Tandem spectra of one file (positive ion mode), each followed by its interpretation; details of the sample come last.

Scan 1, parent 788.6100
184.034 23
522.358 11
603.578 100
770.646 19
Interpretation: Best ion formula, uncertain: C44H87NO8P+. This scan alone may not settle the call. (p = 0.72). It comes off at 32.2 min.

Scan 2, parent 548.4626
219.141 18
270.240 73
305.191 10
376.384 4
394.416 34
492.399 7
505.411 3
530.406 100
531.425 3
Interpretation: Best ion formula, uncertain: C34H62NO4+. This scan alone may not settle the call. It comes off at 31.1 min.

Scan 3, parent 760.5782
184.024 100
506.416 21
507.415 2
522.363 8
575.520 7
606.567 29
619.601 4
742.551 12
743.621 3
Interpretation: The ion is C42H83NO8P+. This scan alone may not settle the call. It comes off at 31.5 min.

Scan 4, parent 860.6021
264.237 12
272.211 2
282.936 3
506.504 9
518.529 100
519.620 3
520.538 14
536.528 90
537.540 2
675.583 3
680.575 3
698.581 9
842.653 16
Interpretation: The ion is C46H86NO13+. This scan alone may not settle the call. It comes off at 32.3 min.

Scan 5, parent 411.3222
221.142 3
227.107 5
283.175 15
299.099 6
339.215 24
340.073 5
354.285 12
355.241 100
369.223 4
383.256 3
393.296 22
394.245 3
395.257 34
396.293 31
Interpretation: Best ion formula, uncertain: C28H43O2+. This scan alone may not settle the call. Some main peaks are unassigned, so the spectrum may be mixed. It comes off at 31.9 min.

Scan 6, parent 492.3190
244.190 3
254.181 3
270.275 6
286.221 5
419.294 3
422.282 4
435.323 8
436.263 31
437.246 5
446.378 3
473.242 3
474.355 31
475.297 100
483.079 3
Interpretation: Best ion formula, uncertain: C28H47NO4P+. This ion alone may not settle the call. It comes off at 31.7 min.

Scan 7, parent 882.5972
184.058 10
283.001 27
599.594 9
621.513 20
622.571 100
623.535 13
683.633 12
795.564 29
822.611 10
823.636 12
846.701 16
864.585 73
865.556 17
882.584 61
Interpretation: Precursor loses H2O to 864.585. Best ion formula, uncertain: C45H89NO13P+. This ion alone may not settle the call. It comes off at 31.4 min.

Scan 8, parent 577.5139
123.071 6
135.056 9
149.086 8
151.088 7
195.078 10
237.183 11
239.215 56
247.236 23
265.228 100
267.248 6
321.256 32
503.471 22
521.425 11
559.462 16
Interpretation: The ion is C37H69O4+. This scan alone may not settle the call. It comes off at 31.9 min.

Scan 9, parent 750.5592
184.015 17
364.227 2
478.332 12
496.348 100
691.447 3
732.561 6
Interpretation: A weak lead: PC 32:0;O, C40H80NO9P, [M+H]+. This scan alone may not settle the call. (p = 0.63). It comes off at 31.9 min.

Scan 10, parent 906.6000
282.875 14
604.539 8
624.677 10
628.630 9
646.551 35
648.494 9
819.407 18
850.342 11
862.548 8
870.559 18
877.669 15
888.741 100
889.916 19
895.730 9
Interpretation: Best ion formula, uncertain: C47H89NO13P+. Some main peaks are unassigned, so the spectrum may be mixed. It comes off at 32.1 min.

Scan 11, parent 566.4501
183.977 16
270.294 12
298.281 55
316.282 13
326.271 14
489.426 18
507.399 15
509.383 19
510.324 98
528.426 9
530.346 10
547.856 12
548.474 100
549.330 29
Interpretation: The ion is C30H65NO6P+. This scan alone may not settle the call. Some main peaks are unassigned, so the spectrum may be mixed. It comes off at 32.3 min.

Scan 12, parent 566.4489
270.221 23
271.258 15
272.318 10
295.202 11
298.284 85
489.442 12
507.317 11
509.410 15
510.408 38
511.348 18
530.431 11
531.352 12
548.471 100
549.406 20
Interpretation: Best ion formula, uncertain: C30H65NO6P+. This scan alone may not settle the call. It comes off at 31.2 min.

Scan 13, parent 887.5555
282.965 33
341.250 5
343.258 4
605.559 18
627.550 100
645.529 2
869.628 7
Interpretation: C47H84O13P+; most likely C47H83O13P as [M+H]+. No structure assigned. This scan alone may not settle the call. (p = 0.78). It comes off at 32.6 min.

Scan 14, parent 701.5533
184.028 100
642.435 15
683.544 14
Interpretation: Precursor loses H2O to 683.544. C39H78N2O6P+; most likely C39H77N2O6P as [M+H]+. No structure assigned. (p = 0.71). It comes off at 32.6 min.

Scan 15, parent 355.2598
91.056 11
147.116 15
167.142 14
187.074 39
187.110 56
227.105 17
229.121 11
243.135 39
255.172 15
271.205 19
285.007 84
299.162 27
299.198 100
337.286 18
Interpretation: Precursor loses C4H8 to 299.198. Best ion formula, uncertain: C24H35O2+. This scan alone may not settle the call. (p = 0.73). It comes off at 31.8 min.

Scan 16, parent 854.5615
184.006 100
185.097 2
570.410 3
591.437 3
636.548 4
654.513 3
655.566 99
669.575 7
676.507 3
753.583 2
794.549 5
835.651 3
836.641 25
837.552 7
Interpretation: A weak lead: PC 42:10, C50H80NO8P, [M+H]+. This scan alone may not settle the call. (p = 0.66). It comes off at 32.0 min.

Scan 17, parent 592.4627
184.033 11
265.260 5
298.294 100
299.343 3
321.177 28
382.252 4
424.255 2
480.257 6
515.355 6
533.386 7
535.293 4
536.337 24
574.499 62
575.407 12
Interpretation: Best ion formula, uncertain: C32H67NO6P+. This scan alone may not settle the call. It comes off at 31.4 min.

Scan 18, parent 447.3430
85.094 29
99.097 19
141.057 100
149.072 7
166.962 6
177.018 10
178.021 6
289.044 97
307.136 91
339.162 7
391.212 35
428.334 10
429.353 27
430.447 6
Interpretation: Best ion formula, uncertain: C28H47O4+. Some main peaks are unassigned, so the spectrum may be mixed. It comes off at 31.4 min.

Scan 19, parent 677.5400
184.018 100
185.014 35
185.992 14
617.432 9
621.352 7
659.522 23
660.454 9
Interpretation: Best ion formula, uncertain: C43H74NaO4+. This ion alone may not settle the call. Some main peaks are unassigned, so the spectrum may be mixed. It comes off at 32.1 min.

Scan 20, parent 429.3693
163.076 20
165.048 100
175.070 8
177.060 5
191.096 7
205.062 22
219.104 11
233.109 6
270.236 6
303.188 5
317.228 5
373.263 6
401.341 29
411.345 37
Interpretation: Best ion formula, uncertain: C29H49O2+. This scan alone may not settle the call. Some main peaks are unassigned, so the spectrum may be mixed. It comes off at 32.6 min.

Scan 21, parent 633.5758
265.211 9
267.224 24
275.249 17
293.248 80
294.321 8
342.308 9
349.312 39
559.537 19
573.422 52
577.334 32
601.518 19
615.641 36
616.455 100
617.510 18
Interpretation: Best ion formula, uncertain: C41H77O4+. This scan alone may not settle the call. It comes off at 32.0 min.

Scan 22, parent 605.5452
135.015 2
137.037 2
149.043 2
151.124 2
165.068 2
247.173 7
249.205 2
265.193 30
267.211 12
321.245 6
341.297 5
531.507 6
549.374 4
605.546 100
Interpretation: The ion is C39H73O4+. This scan alone may not settle the call. It comes off at 31.3 min.

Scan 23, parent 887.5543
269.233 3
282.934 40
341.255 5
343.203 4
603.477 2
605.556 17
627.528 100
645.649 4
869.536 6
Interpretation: C45H85NaO13P+; most likely C45H85O13P as [M+Na]+. No structure assigned. Class: Glycerophospholipids. This scan alone may not settle the call. (p = 0.93). It comes off at 31.4 min.

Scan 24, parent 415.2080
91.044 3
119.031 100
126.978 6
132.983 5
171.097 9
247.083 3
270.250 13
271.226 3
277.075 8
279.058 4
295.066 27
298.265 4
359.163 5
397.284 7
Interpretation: Best ion formula, uncertain: C24H31O6+. This scan alone may not settle the call. Some main peaks are unassigned, so the spectrum may be mixed. It comes off at 31.0 min.

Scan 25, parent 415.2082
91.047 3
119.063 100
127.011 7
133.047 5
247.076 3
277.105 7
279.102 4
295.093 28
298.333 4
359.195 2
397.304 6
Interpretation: Best ion formula, uncertain: C24H31O6+. This scan alone may not settle the call. Some main peaks are unassigned, so the spectrum may be mixed. It comes off at 32.0 min.

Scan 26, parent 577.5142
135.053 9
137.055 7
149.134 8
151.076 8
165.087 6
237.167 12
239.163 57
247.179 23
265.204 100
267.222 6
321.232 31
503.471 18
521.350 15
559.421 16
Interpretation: The ion is C37H69O4+. This scan alone may not settle the call. It comes off at 30.8 min.

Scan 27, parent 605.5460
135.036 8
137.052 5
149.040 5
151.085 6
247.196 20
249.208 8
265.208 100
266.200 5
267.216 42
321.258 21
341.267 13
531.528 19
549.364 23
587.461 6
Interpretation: Best ion formula, uncertain: C39H73O4+. This scan alone may not settle the call. It comes off at 32.4 min.

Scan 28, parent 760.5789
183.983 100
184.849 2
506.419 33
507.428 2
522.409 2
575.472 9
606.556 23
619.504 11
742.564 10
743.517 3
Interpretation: The ion is C42H83NO8P+. This scan alone may not settle the call. Some main peaks are unassigned, so the spectrum may be mixed. It comes off at 32.5 min.

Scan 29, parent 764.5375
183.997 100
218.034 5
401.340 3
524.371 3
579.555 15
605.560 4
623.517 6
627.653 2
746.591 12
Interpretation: Best ion formula, uncertain: C40H79NO10P+. Some main peaks are unassigned, so the spectrum may be mixed. It comes off at 31.1 min.

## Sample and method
Source: Homo sapiens
MS platform: LTQ Orbitrap Velos
Preparation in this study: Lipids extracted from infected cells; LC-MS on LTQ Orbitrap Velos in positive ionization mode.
Sample: strain: 2B4; dose: MOI 5; method: lipidomics, positive ionization, LTQ Orbitrap Velos; treatment: icSARS-CoV delta ORF6 mutant infection; material: cells; time: 0 h post-infection
Project: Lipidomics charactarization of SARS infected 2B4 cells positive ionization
